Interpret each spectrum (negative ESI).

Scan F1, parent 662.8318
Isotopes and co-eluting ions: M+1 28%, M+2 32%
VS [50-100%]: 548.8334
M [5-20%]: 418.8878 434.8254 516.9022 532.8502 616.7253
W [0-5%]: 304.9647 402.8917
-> Likely inorganic or metal-containing ion. Confidence 0.65. tR 615 s. Energy setting: 35.

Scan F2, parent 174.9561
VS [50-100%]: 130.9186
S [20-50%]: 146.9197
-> Likely inorganic or metal-containing ion. Confidence 0.80. tR 618 s. Energy setting: 35.

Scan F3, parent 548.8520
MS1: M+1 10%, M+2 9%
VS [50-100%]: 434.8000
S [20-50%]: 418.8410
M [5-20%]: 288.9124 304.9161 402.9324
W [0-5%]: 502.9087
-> Likely inorganic or metal-containing ion. Confidence 0.65. tR 609 s. Energy setting: 35.

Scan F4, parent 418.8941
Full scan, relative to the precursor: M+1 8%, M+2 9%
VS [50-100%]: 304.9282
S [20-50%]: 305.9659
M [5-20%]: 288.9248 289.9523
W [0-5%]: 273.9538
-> Likely inorganic or metal-containing ion. Confidence 0.65. tR 613 s. Energy setting: 35.

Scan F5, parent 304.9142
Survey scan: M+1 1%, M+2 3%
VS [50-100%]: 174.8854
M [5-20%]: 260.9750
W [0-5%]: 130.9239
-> Likely inorganic or metal-containing ion. Confidence 0.65. tR 609 s. Energy setting: 35.

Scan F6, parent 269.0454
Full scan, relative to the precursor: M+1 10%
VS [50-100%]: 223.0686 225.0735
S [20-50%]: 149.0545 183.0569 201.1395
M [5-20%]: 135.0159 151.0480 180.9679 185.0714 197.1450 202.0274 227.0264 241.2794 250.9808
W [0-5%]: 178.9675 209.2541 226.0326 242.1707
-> Ion formula probably C15H9O5-. A better scan would help confirm this. Much of the strong signal is not assigned to this ion. tR 632 s. Energy setting: 35.

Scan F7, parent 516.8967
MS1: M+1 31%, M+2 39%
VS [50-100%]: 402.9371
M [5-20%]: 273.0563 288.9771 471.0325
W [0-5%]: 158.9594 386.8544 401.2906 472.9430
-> Likely inorganic or metal-containing ion. A better scan would help confirm this. Confidence 0.78. tR 622 s. Energy setting: 35.

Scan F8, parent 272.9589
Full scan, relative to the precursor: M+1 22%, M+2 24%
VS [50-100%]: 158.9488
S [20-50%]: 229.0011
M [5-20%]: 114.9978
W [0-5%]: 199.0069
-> Likely inorganic or metal-containing ion. A better scan would help confirm this. Confidence 0.78. tR 621 s. Energy setting: 35.

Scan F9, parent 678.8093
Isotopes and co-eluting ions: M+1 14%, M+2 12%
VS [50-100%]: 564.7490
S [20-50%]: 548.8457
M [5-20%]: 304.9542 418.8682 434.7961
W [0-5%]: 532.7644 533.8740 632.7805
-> Likely inorganic or metal-containing ion. Confidence 0.65. tR 608 s. Energy setting: 35.

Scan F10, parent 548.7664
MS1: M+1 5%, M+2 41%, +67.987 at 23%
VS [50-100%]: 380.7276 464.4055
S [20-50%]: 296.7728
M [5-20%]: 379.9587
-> Likely inorganic or metal-containing ion. Confidence 0.65. tR 638 s. Energy setting: 35.

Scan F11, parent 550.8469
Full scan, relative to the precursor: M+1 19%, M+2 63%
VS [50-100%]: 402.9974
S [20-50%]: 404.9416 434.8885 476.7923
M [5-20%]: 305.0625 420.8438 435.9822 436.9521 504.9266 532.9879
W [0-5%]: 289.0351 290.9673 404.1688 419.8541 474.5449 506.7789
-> Likely inorganic or metal-containing ion. Confidence 0.65. tR 618 s. Energy setting: 35.

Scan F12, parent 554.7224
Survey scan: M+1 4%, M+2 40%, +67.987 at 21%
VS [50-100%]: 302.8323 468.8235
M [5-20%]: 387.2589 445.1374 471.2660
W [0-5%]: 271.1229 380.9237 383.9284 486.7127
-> Likely inorganic or metal-containing ion. Confidence 0.65. tR 655 s. Energy setting: 35.

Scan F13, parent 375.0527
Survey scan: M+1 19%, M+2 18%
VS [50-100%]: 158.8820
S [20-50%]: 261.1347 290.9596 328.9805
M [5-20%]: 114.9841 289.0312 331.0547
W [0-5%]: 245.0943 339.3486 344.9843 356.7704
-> Likely inorganic or metal-containing ion. Confidence 0.65. tR 629 s. Energy setting: 35.

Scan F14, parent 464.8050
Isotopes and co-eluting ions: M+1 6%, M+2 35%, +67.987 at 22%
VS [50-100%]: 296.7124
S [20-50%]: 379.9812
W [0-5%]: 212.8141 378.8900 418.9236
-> Likely inorganic or metal-containing ion. Confidence 0.65. tR 635 s. Energy setting: 35.

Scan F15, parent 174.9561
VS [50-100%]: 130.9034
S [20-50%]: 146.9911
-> Likely inorganic or metal-containing ion. A better scan would help confirm this. Confidence 0.78. tR 615 s. Energy setting: 35.

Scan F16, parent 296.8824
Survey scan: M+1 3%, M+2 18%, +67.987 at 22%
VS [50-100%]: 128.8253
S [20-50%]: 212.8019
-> Likely inorganic or metal-containing ion. A better scan would help confirm this. Confidence 0.78. tR 635 s. Energy setting: 35.

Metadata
Listed for the study as a whole: Petroselinum crispum, blank sample
Acquired on: LTQ-FT (Thermo Fisher Scientific)
Sample metadata: organism: Petroselinum crispum; tissue: shoot; treatment: greenhouse grown, 15N labeled; cultivar: Paramount
Study: LC-MS analysis of parsley
